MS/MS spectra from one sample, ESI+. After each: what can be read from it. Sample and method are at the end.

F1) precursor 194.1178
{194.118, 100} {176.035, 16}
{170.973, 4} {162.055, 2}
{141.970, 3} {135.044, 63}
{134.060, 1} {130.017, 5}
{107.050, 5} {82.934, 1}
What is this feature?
Composition C11H16NO2+; not identified further. A better scan would help confirm this. tR 36 s.
Assigned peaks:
- 194.118 = C11H16NO2+ (precursor)
- 135.044 = C8H7O2+ loss of C3H9N
- 107.050 = C7H7O+ loss of C4H9NO

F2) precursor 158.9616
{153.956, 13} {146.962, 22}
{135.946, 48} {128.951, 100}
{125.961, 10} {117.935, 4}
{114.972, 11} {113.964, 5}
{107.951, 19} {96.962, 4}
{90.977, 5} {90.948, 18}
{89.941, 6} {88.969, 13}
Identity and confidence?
Reads as inorganic or metal-containing ion. tR 37 s.

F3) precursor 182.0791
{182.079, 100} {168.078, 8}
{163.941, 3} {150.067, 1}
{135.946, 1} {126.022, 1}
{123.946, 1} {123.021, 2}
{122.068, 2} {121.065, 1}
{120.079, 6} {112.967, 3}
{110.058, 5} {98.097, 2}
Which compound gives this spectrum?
Best ion formula, uncertain: C7H13NNaO3+. A better scan would help confirm this. tR 37 s.

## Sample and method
Organism: Stachytarpheta cayennensis
MS platform: Q Exactive
Material: plant
Method: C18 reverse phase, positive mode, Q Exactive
Extract: methanol-water (4:1)
Latitude and longitude as deposited: 21.64 N, 158.07 W
Project: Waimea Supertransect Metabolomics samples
